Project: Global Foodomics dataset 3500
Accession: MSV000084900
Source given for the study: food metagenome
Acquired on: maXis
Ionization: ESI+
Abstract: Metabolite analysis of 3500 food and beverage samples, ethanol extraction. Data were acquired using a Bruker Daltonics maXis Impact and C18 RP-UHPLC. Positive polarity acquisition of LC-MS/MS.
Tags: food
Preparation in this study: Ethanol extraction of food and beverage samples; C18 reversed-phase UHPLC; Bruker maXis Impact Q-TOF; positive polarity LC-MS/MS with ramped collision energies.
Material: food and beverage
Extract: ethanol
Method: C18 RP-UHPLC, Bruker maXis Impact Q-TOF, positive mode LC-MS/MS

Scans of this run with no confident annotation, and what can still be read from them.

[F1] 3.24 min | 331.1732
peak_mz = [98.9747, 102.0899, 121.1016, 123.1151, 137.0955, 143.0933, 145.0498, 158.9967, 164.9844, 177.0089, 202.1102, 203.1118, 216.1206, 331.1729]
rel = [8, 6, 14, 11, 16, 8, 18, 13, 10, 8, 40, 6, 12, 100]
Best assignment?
Fragments with one fitting formula: 121.1016 C9H13+.

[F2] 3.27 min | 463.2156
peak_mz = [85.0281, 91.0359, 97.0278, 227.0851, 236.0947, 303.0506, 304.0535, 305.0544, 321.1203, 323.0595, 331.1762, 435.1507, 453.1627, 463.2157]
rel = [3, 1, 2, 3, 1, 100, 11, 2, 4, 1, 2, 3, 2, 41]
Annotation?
Composition C19H36NaO11+; not identified further. This scan alone may not settle the call. Some main peaks are unassigned, so the spectrum may be mixed.

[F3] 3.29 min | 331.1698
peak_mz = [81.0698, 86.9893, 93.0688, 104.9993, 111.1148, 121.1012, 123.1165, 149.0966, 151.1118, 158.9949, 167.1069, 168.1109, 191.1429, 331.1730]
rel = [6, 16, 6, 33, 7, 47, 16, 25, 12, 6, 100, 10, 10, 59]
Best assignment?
Fragments with one fitting formula: 151.1118 C10H15O+, 149.0966 C10H13O+, 123.1165 C9H15+, 121.1012 C9H13+, 93.0688 C7H9+, 81.0698 C6H9+.
